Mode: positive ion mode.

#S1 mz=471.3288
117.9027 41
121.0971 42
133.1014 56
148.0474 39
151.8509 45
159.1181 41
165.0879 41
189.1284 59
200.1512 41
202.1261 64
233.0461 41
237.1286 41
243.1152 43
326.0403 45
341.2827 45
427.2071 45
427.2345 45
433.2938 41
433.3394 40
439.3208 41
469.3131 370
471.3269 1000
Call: Low-mass fragments fit 133.1014 C10H13+. RT 6.6 min.

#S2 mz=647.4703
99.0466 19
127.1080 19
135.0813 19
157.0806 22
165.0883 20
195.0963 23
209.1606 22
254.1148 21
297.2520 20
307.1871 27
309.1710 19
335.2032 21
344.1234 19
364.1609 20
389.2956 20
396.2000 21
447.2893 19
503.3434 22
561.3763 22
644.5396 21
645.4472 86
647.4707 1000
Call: Low-mass fragments fit 135.0813 C9H11O+. RT 7.1 min.

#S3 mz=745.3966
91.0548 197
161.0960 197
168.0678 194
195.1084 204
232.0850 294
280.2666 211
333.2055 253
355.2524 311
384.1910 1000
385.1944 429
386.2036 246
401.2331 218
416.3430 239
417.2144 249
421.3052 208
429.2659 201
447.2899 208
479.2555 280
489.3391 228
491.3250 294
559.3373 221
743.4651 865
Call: Ion formula C48H54N2NaO4+; adduct and structure open. This scan alone may not settle the call. RT 6.9 min.
Assigned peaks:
- 91.0548 C7H7+
- 161.0960 C11H13O+
- 168.0678 C11H8N2+•
- 355.2524 C23H33NO2+•
- 384.1910 C24H27NNaO2+
- 386.2036 C30H26+•
- 447.2899 C30H39O3+
- 559.3373 C43H43+

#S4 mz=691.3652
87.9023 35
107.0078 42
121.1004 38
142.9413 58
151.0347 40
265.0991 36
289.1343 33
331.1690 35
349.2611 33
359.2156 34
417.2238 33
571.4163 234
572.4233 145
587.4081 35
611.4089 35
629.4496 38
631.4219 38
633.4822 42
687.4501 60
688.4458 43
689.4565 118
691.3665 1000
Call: Losses from the precursor: SO3 to 611.4089. Low-mass fragments fit 121.1004 C9H13+. RT 7.0 min.

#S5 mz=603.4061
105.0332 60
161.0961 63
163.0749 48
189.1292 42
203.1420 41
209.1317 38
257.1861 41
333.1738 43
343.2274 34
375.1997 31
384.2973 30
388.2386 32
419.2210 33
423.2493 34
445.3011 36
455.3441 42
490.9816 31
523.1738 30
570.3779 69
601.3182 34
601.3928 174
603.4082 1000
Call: Not annotated. RT 6.5 min.

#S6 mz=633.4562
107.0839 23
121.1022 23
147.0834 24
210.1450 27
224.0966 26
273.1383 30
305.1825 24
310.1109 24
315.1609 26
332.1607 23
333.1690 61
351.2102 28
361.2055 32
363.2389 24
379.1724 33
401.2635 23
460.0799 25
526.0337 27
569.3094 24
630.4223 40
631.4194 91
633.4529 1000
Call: Low-mass fragments fit 121.1022 C9H13+. RT 6.9 min.

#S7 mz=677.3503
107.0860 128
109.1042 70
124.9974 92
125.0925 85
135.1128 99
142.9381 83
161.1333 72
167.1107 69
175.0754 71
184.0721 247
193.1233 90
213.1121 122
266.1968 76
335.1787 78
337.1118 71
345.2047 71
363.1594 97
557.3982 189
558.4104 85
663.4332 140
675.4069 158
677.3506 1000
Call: Low-mass fragments fit 161.1333 C12H17+, 107.0860 C8H11+. RT 6.5 min.

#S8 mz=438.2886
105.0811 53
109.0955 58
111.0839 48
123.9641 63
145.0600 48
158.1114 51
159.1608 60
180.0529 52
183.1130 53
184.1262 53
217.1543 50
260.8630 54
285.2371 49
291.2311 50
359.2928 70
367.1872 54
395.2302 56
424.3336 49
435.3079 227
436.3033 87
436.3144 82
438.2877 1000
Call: Low-mass fragments fit 159.1608 C7H19N4+, 145.0600 C5H9N2O3+. RT 6.7 min.

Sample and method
Organism listed for the study: Homo sapiens
Instrument: maXis
Preparation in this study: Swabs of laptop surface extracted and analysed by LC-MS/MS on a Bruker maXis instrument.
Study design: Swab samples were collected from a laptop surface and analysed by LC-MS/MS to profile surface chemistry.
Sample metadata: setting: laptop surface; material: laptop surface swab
Study: laptop v3
